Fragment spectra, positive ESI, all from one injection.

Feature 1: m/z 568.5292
very strong: 242.2832 [C16H36N+]. medium: 112.0506, 184.0719, 227.1239, 243.2877, 244.2940, 255.9599, 290.7740, 349.2340, 370.1240, 371.1535, 417.2433, 424.3179, 478.3358, 479.1709, 483.2671, 516.2747, 526.3550.
Identity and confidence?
Ion formula probably C35H70NO4+. RT = 433 s

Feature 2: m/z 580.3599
very strong: 184.0741. strong: 86.0944. medium: 81.0700 [C6H9+], 125.0042, 165.0214, 184.0352, 313.2001 [C17H29O5+], 329.0543, 337.1482, 345.3146 [C24H41O+], 397.2899, 414.9449, 434.2277 [C20H37NO7P+], 436.3096 [C26H45O3P+•], 440.3048 [C25H45O4P+•], 478.4192, 491.2567, 580.3552 [precursor].
Annotation?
Ion formula probably C28H55NO9P+. RT = 422 s

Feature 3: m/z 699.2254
very strong: 106.0650 [C7H8N+], 160.0447, 192.0477 [C10H10NOS+], 350.1164. strong: 174.0556 [C10H8NO2+], 211.0712 [C9H11N2O4+], 333.0921, 351.1189. medium: 101.0481, 107.0698, 124.0245, 164.0585 [C8H8N2O2+•], 170.0513, 207.0523, 287.0948, 342.1376, 394.0847, 511.0178.
Best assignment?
Ion formula probably C32H39N6O8S2+. RT = 190 s

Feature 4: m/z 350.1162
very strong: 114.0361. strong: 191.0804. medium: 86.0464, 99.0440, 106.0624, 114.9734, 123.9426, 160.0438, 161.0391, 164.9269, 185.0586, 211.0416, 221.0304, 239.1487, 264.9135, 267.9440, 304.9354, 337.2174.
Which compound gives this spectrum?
Ion formula probably C16H20N3O4S+. RT = 223 s

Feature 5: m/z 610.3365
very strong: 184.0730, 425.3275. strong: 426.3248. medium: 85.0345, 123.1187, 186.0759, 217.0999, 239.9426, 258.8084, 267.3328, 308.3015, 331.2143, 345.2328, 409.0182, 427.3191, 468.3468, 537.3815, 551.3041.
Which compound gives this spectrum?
Unknown. RT = 459 s

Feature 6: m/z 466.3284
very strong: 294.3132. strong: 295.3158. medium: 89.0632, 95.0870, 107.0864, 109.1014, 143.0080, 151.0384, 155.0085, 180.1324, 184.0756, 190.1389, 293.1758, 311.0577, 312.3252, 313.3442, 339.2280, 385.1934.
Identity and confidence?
Ion formula probably C23H49NO6P+. RT = 456 s

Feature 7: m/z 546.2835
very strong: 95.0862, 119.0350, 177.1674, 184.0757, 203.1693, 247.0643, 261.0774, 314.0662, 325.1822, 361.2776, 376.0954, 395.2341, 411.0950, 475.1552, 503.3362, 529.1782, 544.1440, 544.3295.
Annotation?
Ion formula probably C26H45NO9P+. This scan alone may not settle the call. RT = 386 s

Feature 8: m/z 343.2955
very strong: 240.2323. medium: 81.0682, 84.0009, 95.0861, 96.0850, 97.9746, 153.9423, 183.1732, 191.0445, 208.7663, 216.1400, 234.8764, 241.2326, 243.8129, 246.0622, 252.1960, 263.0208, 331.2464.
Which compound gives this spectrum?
Ion formula C19H39N2O3+; adduct and structure open. Some main peaks are unassigned, so the spectrum may be mixed. RT = 329 s

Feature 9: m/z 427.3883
very strong: 324.3266 [C21H42NO+]. strong: 325.3280. medium: 85.0290 [C4H5O2+], 101.9031, 125.1293, 144.1034, 164.9472, 166.1774, 184.0766, 247.1265, 272.0592, 281.6941, 326.3326. weak: 109.0951, 154.9402, 213.0764, 267.1698, 345.2329.
Which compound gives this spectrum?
C25H51N2O3+; most likely C25H50N2O3 as [M+H]+. No structure assigned. RT = 446 s.
Possible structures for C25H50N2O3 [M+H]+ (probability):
  carboxymethyl-dimethyl-[3-(octadecanoylamino)propyl]azanium, CCCCCCCCCCCCCCCCCC(=O)NCCC[N+](C)(C)CC(=O)[O-], p=29%
  CC(C)CCCCCCCCCCCCCCC(=O)NCCC[N+](C)(C)CC(=O)[O-], p=5%
  something else, p=66%

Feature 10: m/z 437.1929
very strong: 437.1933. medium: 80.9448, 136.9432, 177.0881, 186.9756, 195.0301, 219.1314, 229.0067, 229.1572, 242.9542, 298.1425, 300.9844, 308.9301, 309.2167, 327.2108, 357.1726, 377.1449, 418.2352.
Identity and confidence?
Ion formula probably C24H30NaO6+. This scan alone may not settle the call. RT = 367 s

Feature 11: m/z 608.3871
very strong: 184.0737. medium: 86.0647, 104.1067 [C5H14NO+], 125.0003 [C2H6O4P+], 135.0767, 185.0780, 221.1158, 245.1025 [C11H17O6+], 268.9923, 283.2843, 311.2677, 317.2052, 401.1516, 424.2565, 469.3141, 494.9948, 582.3507, 606.4653.
What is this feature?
Ion formula probably C30H59NO9P+. This scan alone may not settle the call. RT = 441 s

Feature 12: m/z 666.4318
very strong: 184.0728. medium: 119.1564, 146.9837 [C4H4O4P+], 151.8040, 163.0735, 165.0391 [C5H9O6+], 202.0317, 227.1241, 281.1040, 310.3112 [C20H40NO+], 371.0849, 395.2416, 483.3481 [C31H47O4+], 487.2759, 521.3326, 635.3964, 664.4190, 666.4254.
Annotation?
Ion formula probably C33H65NO10P+. RT = 448 s

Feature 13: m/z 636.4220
very strong: 184.0740. strong: 185.0768. medium: 151.0703, 178.1238, 211.0994 [C14H13NO+•], 251.0799, 341.3012, 343.2049, 348.1314 [C15H25O7P+•], 354.3005 [C21H40NO3+], 448.2741, 450.3177, 475.3372, 499.0861, 522.3912 [C27H57NO6P+], 621.3404, 633.4042, 634.4153.
What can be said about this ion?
Ion formula probably C32H63NO9P+. RT = 463 s

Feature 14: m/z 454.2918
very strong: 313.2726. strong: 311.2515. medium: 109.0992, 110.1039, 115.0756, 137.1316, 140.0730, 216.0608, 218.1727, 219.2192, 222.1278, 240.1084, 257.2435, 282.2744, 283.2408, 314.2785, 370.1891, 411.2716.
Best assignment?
Ion formula probably C21H45NO7P+. RT = 400 s

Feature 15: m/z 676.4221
very strong: 184.0733, 349.2354 [C21H33O4+]. strong: 185.0756, 350.2391. medium: 146.9887, 148.0220, 159.0851, 208.1437, 272.9719, 471.2635, 522.1959, 534.3443 [C31H51O5P+•], 567.0126, 616.1635, 639.2886, 659.4211, 674.3797, 676.4171 [precursor].
Which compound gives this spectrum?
Tentatively the lipid PC 26:3;O2 (C34H62NO10P, [M+H]+). This scan alone may not settle the call. RT = 437 s

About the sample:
Organism: Mus musculus
MS platform: maXis
Health: healthy
Extract: ethanol-water (9:1)
Sex: female
Method: extraction ethanol-water (9:1); C18 positive ESI
Genotype: specific pathogen free
Study: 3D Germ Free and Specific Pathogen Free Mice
